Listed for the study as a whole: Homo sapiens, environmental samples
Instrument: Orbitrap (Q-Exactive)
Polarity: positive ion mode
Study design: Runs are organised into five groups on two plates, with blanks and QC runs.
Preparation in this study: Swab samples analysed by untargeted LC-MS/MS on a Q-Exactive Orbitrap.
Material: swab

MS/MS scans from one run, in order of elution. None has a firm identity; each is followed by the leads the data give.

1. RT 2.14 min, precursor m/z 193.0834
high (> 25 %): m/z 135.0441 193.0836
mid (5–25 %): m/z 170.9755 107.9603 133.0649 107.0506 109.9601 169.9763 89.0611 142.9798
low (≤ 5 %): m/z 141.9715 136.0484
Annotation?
Composition C9H14NaO3+; not identified further. Another ion of the same compound would help confirm this.

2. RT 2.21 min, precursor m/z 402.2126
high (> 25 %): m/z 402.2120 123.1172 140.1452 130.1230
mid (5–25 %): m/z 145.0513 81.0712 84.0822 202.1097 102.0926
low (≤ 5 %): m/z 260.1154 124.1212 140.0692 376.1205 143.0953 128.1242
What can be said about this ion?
By mass alone: 145.0513 C7H5N4+, 130.1230 C7H16NO+, 123.1172 C9H15+.

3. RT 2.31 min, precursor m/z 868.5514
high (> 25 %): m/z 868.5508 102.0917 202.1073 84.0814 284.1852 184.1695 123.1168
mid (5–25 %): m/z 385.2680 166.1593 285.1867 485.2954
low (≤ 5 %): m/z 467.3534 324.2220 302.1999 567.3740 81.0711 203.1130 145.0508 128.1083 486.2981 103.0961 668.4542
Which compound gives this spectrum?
By mass alone: 166.1593 C11H20N+, 123.1168 C9H15+, 102.0917 C5H12NO+, 84.0814 C5H10N+.

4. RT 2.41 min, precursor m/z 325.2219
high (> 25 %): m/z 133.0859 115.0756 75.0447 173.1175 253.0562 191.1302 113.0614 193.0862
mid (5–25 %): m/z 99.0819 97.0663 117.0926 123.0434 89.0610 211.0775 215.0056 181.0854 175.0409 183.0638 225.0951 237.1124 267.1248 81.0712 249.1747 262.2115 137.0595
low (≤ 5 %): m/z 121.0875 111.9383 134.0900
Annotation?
Likely formula C15H32O7 ([M+H]+, ion C15H33O7+). This scan alone may not settle the call. Estimated probability 0.91.
Annotated peaks: m/z 173.1175 C9H17O3+; m/z 137.0595 C8H9O2+; m/z 133.0859 C6H13O3+; m/z 123.0434 C7H7O2+; m/z 115.0756 C6H11O2+; m/z 75.0447 C3H7O2+
Structure candidates for C15H32O7 [M+H]+, most likely first: 0.11 CC(O)COCC(COCC(C)OCC(C)O)OCC(C)O; 0.04 CC(O)COC(C)COCC(O)COC(C)COC(C)CO; 0.85 something else

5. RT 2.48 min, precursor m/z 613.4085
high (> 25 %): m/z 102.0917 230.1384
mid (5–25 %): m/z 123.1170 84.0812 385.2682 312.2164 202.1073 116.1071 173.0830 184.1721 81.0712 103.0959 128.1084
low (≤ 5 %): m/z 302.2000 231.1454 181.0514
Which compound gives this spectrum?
By mass alone: 123.1170 C9H15+, 116.1071 C6H14NO+, 102.0917 C5H12NO+, 84.0812 C5H10N+.

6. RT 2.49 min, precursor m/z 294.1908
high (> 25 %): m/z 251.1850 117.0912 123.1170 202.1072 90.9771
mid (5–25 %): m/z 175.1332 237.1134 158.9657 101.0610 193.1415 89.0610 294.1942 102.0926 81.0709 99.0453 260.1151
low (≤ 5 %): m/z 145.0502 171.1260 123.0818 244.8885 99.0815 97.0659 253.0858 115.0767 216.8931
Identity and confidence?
Tentative formulas, best first: C13H28NO6+ (score 0.43, explains 42%). Mass differences fit HNCO to 251.1850. By mass alone: 117.0912 C6H13O2+.

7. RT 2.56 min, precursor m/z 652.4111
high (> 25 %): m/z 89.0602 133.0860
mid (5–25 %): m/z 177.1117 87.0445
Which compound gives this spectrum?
Likely HO-PEG14-OH, OCCOCCOCCOCCOCCOCCOCCOCCOCCOCCOCCOCCOCCOCCO (C28H58O15, [M+NH4]+). Likely class: Organooxygen compounds. Estimated probability 0.86.
Annotated peaks: m/z 177.1117 C8H17O4+ from *CCOCCOCCOCCO; m/z 133.0860 C6H13O3+ from *CCOCCOCCO; m/z 89.0602 C4H9O2+ from *CCOCCO; m/z 87.0445 C4H7O2+
Structure candidates for C28H58O15 [M+NH4]+, most likely first: 0.86 HO-PEG14-OH, OCCOCCOCCOCCOCCOCCOCCOCCOCCOCCOCCOCCOCCOCCO; 0.14 something else

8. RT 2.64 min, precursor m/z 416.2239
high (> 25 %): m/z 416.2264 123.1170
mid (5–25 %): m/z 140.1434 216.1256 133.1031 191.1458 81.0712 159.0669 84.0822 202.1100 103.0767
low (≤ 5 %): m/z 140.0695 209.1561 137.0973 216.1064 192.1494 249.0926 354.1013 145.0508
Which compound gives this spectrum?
By mass alone: 159.0669 C8H7N4+, 140.1434 C9H18N+, 123.1170 C9H15+.

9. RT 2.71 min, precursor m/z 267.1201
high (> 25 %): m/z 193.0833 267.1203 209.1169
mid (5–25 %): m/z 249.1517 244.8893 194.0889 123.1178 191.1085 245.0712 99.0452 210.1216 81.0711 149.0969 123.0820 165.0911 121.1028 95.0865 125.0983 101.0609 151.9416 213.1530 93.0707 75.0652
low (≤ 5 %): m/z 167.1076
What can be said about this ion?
Likely formula C12H20O5 ([M+Na]+, ion C12H20NaO5+). Estimated probability 0.75.
Annotated peaks: m/z 267.1203 C12H20NaO5+ precursor; m/z 209.1169 C12H17O3+ loss of H3NaO2; m/z 193.0833 C9H14NaO3+ loss of C3H6O2; m/z 167.1076 C10H15O2+; m/z 165.0911 C10H13O2+; m/z 149.0969 C10H13O+; m/z 123.1178 C9H15+; m/z 101.0609 C5H9O2+; m/z 99.0452 C5H7O2+; m/z 95.0865 C7H11+; m/z 93.0707 C7H9+

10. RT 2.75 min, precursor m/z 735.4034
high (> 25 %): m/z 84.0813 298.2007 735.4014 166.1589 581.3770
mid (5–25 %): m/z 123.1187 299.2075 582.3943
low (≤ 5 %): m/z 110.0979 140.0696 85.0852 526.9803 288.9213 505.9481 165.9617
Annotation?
By mass alone: 166.1589 C11H20N+, 84.0813 C5H10N+.

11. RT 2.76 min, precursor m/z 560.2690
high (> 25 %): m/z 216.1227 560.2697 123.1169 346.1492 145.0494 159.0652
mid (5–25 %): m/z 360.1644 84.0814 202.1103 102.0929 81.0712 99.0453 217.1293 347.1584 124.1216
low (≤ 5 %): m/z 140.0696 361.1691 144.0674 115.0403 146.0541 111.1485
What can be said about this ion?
By mass alone: 123.1169 C9H15+, 84.0814 C5H10N+.

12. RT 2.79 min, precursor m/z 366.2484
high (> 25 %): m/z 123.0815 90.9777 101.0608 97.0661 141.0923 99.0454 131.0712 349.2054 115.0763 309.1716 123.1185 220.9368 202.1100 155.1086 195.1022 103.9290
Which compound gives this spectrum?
Tentative composition C17H36NO7+. Another ion of the same compound would help confirm this.

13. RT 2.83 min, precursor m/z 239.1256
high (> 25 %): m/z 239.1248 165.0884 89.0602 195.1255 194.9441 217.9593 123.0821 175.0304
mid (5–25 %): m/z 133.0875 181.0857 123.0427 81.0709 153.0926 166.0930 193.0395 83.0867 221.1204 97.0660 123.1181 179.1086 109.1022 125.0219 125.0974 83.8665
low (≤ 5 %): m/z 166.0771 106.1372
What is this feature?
Tentative composition C11H20NaO4+.

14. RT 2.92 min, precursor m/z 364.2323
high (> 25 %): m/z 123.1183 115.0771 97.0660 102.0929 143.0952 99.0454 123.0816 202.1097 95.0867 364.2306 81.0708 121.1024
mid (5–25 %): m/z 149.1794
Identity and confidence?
Tentative composition C17H34NO7+. Another ion of the same compound would help confirm this.

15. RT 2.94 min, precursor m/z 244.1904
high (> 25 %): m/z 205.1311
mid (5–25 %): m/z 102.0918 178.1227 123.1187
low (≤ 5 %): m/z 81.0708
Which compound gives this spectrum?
Tentative composition C13H26NO3+. Some main peaks are unassigned, so the spectrum may be mixed.

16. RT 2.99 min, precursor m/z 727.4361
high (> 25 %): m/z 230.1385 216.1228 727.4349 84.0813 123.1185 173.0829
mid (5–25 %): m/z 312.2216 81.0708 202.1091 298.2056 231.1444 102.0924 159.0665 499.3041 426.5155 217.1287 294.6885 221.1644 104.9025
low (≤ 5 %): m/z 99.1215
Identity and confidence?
By mass alone: 173.0829 C9H9N4+, 84.0813 C5H10N+.

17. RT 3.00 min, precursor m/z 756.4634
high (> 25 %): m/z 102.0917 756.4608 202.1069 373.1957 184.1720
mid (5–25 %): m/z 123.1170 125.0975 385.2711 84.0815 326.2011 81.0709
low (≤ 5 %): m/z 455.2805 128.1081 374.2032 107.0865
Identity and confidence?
By mass alone: 123.1170 C9H15+, 102.0917 C5H12NO+, 84.0815 C5H10N+.

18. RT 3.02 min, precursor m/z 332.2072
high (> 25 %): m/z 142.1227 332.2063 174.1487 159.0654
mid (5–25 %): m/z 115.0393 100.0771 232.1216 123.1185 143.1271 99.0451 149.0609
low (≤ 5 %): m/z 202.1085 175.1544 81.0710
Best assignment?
Tentative composition C16H30NO6+. This scan alone may not settle the call. Estimated probability 0.64.
Annotated peaks: m/z 332.2063 C16H30NO6+ precursor; m/z 202.1085 C9H16NO4+; m/z 174.1487 C9H20NO2+; m/z 159.0654 C7H11O4+; m/z 149.0609 C9H9O2+; m/z 142.1227 C8H16NO+; m/z 115.0393 C5H7O3+; m/z 99.0451 C5H7O2+

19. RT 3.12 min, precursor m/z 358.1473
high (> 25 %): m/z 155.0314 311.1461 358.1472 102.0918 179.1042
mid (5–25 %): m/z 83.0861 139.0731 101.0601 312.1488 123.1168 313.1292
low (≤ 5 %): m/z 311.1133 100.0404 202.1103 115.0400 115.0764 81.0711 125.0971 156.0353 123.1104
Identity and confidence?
By mass alone: 123.1168 C9H15+, 102.0918 C5H12NO+, 101.0601 C5H9O2+, 83.0861 C6H11+.
